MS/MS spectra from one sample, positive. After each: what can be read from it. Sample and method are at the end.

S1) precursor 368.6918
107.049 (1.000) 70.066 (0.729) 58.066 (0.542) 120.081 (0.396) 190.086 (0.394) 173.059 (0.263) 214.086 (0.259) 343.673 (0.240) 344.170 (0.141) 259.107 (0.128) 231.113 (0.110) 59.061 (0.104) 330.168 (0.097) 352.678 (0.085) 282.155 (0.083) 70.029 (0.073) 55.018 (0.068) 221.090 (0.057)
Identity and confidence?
Fragments with one fitting formula: 120.081 C8H10N+, 70.066 C4H8N+, 70.029 C3H4NO+, 59.061 C2H7N2+, 58.066 C3H8N+, 55.018 C3H3O+. Possible markers: 120.081 (phenylalanine immonium), 70.066 (proline immonium). No formula scored well. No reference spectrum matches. Retention 9.5 min.

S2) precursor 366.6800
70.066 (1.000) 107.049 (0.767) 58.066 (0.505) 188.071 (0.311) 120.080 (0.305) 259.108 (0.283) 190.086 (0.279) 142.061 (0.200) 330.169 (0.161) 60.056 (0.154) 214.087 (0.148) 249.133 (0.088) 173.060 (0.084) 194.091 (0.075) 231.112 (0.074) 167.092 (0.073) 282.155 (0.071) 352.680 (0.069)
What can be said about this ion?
Fragments with one fitting formula: 142.061 C5H8N3O2+, 120.080 C8H10N+, 107.049 C7H7O+, 70.066 C4H8N+, 58.066 C3H8N+. Possible markers: 120.080 (phenylalanine immonium), 70.066 (proline immonium). No formula scored well. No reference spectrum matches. Retention 9.5 min.

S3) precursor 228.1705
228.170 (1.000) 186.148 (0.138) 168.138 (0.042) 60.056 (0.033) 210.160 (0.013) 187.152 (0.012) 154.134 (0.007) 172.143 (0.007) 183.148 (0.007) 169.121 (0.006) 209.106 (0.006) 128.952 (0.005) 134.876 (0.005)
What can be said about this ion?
Ion C11H22N3O2+, likely [M+H]+ of C11H21N3O2; structure open. Retention 9.5 min.
Peaks: 228.170 precursor; 210.160 C11H20N3O+; 186.148 C10H20NO2+; 168.138 C10H18NO+; 154.134 C8H16N3+

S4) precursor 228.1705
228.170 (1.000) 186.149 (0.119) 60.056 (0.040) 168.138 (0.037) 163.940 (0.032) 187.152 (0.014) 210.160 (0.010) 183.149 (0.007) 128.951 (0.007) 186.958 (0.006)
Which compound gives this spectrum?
Ion C11H22N3O2+, likely [M+H]+ of C11H21N3O2; structure open. Retention 9.5 min.
Peaks: 228.170 precursor; 210.160 C11H20N3O+; 186.149 C10H20NO2+; 183.149 C10H19N2O+; 168.138 C10H18NO+

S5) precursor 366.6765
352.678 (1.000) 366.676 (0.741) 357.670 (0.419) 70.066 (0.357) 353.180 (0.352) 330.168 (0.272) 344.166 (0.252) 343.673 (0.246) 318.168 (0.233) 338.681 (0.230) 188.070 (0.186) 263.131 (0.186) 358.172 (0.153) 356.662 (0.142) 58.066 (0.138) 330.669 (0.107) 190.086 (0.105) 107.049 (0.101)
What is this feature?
Fragments with one fitting formula: 107.049 C7H7O+, 70.066 C4H8N+, 58.066 C3H8N+. Possible markers: 70.066 (proline immonium). No formula scored well. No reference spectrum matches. Retention 9.5 min.

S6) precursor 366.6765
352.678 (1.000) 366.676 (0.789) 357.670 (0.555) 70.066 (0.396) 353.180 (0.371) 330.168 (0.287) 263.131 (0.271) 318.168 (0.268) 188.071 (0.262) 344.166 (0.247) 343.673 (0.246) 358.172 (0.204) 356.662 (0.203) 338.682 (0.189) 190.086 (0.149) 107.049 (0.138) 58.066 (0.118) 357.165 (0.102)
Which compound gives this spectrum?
Fragments with one fitting formula: 107.049 C7H7O+, 70.066 C4H8N+, 58.066 C3H8N+. Possible markers: 70.066 (proline immonium). No formula scored well. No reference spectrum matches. Retention 9.6 min.

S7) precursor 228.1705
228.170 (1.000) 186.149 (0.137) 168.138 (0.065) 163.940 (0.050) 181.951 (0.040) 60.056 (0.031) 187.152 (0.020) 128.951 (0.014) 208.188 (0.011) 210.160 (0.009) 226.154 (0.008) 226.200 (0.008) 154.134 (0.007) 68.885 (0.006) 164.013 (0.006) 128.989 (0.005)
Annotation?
Tentative composition C11H22N3O2+. This spectrum alone may not be enough to confirm it. Retention 9.6 min.
Peaks: 228.170 precursor; 210.160 C11H20N3O+; 186.149 C10H20NO2+; 168.138 C10H18NO+; 154.134 C8H16N3+

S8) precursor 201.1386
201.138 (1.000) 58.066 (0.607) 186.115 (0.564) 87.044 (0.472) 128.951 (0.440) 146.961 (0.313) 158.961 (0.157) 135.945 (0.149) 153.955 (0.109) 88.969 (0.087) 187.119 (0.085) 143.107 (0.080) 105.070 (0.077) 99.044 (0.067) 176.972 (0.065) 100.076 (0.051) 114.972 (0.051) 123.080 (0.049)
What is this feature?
Tentative composition C13H17N2+. Retention 9.6 min.

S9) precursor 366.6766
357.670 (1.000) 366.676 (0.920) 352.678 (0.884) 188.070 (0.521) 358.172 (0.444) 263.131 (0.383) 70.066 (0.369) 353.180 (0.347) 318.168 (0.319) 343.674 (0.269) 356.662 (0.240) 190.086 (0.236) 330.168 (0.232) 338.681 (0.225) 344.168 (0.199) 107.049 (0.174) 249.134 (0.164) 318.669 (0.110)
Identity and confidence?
Fragments with one fitting formula: 70.066 C4H8N+. Possible markers: 70.066 (proline immonium). No formula scored well. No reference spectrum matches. Retention 9.6 min.

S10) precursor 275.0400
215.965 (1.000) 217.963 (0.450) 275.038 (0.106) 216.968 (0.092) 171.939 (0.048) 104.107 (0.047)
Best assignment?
Likely inorganic or metal-containing ion. Retention 9.6 min.

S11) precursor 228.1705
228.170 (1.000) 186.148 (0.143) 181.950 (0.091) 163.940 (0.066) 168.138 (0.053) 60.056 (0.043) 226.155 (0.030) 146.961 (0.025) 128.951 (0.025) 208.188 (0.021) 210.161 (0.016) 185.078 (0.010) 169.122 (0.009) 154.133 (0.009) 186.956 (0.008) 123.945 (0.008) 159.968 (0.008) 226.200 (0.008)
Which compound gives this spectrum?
Tentative composition C11H22N3O2+. This spectrum alone may not be enough to confirm it. Retention 9.6 min.

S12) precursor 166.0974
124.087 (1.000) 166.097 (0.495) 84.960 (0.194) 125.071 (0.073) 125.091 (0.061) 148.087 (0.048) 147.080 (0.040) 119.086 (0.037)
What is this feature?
Ion C8H12N3O+, likely [M+H]+ of C8H11N3O; structure open. Retention 9.6 min.
Ranked candidates for C8H11N3O [M+H]+: 8% N-(2,4-diaminophenyl)acetamide, CC(=O)Nc1ccc(N)cc1N; 5% CC(=O)Nc1cnc(C)nc1C (in silico); 3% N-(2,5-dimethylpyrimidin-4-yl)acetamide, CC(=O)Nc1nc(C)ncc1C (in silico); 84% none of these
Peaks: 166.097 precursor; 148.087 C8H10N3+; 125.071 C6H9N2O+; 124.087 C6H10N3+

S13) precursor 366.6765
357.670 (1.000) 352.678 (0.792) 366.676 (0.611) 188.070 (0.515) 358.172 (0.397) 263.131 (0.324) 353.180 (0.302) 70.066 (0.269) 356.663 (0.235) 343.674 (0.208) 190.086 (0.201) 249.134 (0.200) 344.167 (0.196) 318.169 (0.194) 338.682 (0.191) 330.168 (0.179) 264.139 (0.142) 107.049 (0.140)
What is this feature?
Fragments with one fitting formula: 70.066 C4H8N+. Possible markers: 70.066 (proline immonium). No formula scored well. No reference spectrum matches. Retention 9.6 min.

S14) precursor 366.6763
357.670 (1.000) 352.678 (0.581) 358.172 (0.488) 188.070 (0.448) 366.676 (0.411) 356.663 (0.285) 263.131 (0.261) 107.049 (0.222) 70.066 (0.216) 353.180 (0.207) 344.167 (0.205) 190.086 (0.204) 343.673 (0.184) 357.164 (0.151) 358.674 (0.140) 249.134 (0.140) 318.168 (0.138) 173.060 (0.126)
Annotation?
Fragments with one fitting formula: 107.049 C7H7O+, 70.066 C4H8N+. Possible markers: 70.066 (proline immonium). No formula scored well. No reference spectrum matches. Retention 9.6 min.

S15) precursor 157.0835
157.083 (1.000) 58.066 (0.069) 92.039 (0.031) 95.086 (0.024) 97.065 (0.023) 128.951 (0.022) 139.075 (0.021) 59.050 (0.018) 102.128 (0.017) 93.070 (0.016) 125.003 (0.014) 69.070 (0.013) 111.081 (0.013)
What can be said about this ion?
Fragments with one fitting formula: 59.050 C3H7O+. No formula scored well. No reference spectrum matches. Retention 9.6 min.

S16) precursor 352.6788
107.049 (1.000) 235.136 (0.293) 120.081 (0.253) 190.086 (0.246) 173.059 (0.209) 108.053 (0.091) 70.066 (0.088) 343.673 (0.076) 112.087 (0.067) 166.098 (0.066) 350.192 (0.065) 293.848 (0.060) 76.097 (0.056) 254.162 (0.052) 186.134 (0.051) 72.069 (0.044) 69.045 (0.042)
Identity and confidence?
Fragments with one fitting formula: 120.081 C8H10N+, 112.087 C5H10N3+, 107.049 C7H7O+, 70.066 C4H8N+. Possible markers: 120.081 (phenylalanine immonium). No formula scored well. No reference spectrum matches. Retention 9.6 min.

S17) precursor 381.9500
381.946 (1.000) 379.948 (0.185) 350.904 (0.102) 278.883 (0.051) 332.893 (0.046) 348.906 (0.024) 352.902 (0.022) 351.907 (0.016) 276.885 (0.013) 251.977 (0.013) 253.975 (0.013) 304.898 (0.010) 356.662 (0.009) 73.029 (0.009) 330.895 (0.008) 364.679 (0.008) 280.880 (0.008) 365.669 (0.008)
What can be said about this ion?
Likely inorganic or metal-containing ion. Retention 9.6 min.

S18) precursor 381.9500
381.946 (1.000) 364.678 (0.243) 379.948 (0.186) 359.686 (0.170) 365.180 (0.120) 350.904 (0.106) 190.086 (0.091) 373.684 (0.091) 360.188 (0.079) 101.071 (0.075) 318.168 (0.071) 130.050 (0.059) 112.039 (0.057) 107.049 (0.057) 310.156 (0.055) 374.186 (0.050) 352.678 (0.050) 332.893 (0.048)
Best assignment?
Likely inorganic or metal-containing ion. A better scan would help confirm this. Retention 9.7 min.

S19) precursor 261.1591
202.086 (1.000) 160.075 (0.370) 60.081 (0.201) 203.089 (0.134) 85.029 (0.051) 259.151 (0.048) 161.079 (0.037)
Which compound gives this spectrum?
[M]+ of C15H21N2O2, probably COC(=O)C(Cc1c[nH]c2ccccc12)[N+](C)(C)C. Retention 9.8 min.
Ranked candidates for C15H21N2O2 [M]+: 72% COC(=O)C(Cc1c[nH]c2ccccc12)[N+](C)(C)C; 28% none of these
Peaks: 202.086 C12H12NO2+ (piece *C(Cc1c[nH]c2ccccc12)C(=O)OC); 160.075 C10H10NO+; 85.029 C4H5O2+; 60.081 C3H10N+ protonated trimethylamine

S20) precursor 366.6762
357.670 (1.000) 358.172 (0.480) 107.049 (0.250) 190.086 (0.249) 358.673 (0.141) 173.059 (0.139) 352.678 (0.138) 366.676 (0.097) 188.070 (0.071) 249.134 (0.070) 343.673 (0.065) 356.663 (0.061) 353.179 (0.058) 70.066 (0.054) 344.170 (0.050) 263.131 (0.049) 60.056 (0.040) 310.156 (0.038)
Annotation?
Fragments with one fitting formula: 107.049 C7H7O+, 70.066 C4H8N+. No formula scored well. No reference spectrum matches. Retention 9.8 min.

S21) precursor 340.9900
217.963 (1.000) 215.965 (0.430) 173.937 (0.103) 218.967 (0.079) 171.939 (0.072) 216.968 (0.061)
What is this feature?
Likely inorganic or metal-containing ion. Retention 9.9 min.

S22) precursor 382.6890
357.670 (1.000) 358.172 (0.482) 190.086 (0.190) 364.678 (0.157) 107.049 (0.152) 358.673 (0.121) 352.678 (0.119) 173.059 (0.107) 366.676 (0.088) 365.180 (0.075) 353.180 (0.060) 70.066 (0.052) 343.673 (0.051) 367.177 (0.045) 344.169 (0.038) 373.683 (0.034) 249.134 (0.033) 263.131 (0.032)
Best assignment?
Fragments with one fitting formula: 107.049 C7H7O+, 70.066 C4H8N+. No formula scored well. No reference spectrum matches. Retention 9.9 min.

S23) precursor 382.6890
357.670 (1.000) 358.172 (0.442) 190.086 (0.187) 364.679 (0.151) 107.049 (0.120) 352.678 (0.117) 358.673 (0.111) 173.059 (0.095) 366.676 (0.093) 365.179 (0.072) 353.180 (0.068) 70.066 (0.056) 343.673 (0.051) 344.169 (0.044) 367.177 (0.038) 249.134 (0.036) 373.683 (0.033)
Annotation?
Fragments with one fitting formula: 107.049 C7H7O+, 70.066 C4H8N+. No formula scored well. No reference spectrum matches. Retention 10.0 min.

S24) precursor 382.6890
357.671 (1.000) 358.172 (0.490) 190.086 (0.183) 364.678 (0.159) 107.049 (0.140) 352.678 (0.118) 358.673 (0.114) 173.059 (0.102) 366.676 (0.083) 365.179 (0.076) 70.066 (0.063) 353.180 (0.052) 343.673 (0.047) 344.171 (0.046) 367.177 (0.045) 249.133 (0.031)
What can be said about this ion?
Fragments with one fitting formula: 107.049 C7H7O+, 70.066 C4H8N+. No formula scored well. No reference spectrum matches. Retention 10.0 min.

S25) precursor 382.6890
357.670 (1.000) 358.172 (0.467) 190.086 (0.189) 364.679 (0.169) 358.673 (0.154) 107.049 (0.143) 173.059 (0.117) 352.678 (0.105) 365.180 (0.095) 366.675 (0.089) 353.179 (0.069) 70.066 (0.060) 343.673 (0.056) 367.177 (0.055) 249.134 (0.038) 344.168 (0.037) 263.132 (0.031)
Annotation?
Fragments with one fitting formula: 107.049 C7H7O+, 70.066 C4H8N+. No formula scored well. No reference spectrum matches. Retention 10.0 min.

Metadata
Mass spectrometer: Q Exactive
Preparation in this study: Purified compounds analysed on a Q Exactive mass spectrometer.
Run type: standard
Method: Q Exactive
Material: cyclotheonamide
Title: Theonella swinhoei standards
